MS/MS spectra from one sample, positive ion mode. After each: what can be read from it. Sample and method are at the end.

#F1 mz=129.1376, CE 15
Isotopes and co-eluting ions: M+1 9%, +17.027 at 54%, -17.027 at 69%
112.1113 100 C7H14N+
91.0528 8
84.2629 6
84.0814 10 C5H10N+
82.8600 5
Assignment: Ion formula C7H17N2+; adduct and structure open. (p = 0.97). It comes off at 506 s.
Structure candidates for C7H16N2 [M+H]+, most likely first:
  1-Methylpyrrolidine-2-ethylamine, CN1CCCC1CCN 0.09
  (1-ethylpyrrolidin-2-yl)methanamine, CCN1CCCC1CN 0.06
  3-pyrrolidin-1-ylpropan-1-amine, NCCCN1CCCC1 0.03
  not listed 0.82

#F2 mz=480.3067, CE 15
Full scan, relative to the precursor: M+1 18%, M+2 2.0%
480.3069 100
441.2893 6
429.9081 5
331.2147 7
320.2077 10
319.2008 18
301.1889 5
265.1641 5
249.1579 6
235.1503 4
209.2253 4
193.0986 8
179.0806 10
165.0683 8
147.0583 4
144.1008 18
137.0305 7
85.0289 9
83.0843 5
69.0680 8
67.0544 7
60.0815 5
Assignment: Tentative formulas, best first: C25H42N3O6+ 0.15. Low-mass fragments fit 85.0289 C4H5O2+, 83.0843 C6H11+, 69.0680 C5H9+, 67.0544 C5H7+, 60.0815 C3H10N+. Often a marker: 85.0289 (the acylcarnitine marker); isomers are possible. It comes off at 532 s.

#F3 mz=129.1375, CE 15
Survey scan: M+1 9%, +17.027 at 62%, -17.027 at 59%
112.1110 100 C7H14N+
104.0473 90
Assignment: Ion formula C7H17N2+; adduct and structure open. A better scan would help confirm this. (p = 0.96). It comes off at 544 s.
Structure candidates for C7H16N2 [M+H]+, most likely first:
  1-Methylpyrrolidine-2-ethylamine, CN1CCCC1CCN 0.10
  (1-ethylpyrrolidin-2-yl)methanamine, CCN1CCCC1CN 0.05
  not listed 0.85

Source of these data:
MS platform: Waters SYNAPT G2-S
